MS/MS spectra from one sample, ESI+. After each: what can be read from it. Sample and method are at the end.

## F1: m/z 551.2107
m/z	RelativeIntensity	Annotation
287.100	100
288.099	33
505.107	12
325.131	11
515.964	10
329.122	10
331.079	10
226.047	10
309.079	10
346.883	10
529.757	10
275.077	8
473.980	8
508.851	8
156.082	8	C11H10N+
333.894	8
339.206	8
348.984	8
Result: [2M+Na]+ of C13H16N2O4; a weak lead is Phenylacetylglutamine, NC(=O)CCC(NC(=O)Cc1ccccc1)C(=O)O or something close to it. This ion alone may not settle the call. Estimated probability 0.53. Elutes at 2.2 min.

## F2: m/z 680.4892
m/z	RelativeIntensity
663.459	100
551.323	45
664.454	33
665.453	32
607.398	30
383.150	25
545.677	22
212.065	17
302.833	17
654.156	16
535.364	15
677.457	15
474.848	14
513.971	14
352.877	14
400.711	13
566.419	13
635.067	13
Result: Ion formula probably C42H67NO4P+. A better scan would help confirm this. Elutes at 6.4 min.

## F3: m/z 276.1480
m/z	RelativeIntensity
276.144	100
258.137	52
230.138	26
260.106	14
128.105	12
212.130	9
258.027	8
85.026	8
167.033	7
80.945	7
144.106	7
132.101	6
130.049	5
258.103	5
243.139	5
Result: Mass differences fit H2O to 258.137, CH2O2 + H2O to 212.130, C5H8O4 to 144.106. Formula: undetermined. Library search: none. Elutes at 0.5 min.

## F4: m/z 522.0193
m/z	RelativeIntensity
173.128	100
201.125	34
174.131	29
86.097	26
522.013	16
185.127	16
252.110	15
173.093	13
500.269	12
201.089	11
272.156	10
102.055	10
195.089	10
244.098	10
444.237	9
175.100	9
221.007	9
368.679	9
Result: By mass alone: 102.055 C4H8NO2+, 86.097 C5H12N+. Often a marker: 86.097 (leucine or isoleucine immonium); isomers are possible. Formula: undetermined. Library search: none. Elutes at 2.6 min.

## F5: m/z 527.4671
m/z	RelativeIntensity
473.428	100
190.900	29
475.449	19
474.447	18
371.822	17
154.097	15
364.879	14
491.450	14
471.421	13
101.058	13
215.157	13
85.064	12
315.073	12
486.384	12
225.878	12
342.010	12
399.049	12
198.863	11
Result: Ion formula probably C32H63O5+. Elutes at 6.1 min.

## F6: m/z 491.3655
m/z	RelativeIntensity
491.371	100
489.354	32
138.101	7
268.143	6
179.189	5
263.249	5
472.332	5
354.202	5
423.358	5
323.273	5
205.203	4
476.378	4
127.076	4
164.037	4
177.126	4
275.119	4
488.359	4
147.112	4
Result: Ion formula probably C28H52NaO5+. A better scan would help confirm this. Elutes at 5.4 min.

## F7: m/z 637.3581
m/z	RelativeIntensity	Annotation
637.357	100	precursor
461.322	78	C26H46NaO5+ loss of C6H8O6
462.324	19
479.339	13
463.350	11	C30H48NaO2+ loss of C2H6O9
539.514	11
136.924	11
353.183	10	C15H29O9+
508.017	10
315.136	10
453.750	10
458.313	10
461.260	10
618.262	10
453.094	10
634.259	10
198.899	9
518.871	9
Result: Ion formula probably C32H54NaO11+. This ion alone may not settle the call. Estimated probability 0.76. Elutes at 3.4 min.

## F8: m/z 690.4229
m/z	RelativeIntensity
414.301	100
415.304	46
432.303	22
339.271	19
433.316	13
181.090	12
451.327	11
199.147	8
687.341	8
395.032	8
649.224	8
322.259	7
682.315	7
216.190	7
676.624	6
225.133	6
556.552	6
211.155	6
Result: Tentative formulas, best first: C38H60NO10+ (score 0.20, explains 70%). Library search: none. Elutes at 3.5 min.

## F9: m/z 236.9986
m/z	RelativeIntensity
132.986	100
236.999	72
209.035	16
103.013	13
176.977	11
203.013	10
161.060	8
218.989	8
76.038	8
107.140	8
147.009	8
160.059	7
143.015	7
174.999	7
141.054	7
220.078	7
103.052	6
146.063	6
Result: Mass differences fit C2H4O2 to 176.977. By mass alone: 76.038 C2H6NO2+. Tentative formulas, best first: C6H9N2O4S2+ (score 0.19, explains 60%). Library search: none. Elutes at 0.3 min.

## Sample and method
Species: Homo sapiens
Acquired on: maXis
Preparation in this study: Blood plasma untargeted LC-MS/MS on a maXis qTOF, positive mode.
Sample: time: 300 min after dosing; treatment: probe drugs (omeprazole, dextromethorphan, caffeine, midazolam); material: blood plasma; clinical group: after antibiotics; method: LC-MS/MS positive mode maXis
Study: INN - Drug Metabolism Blood
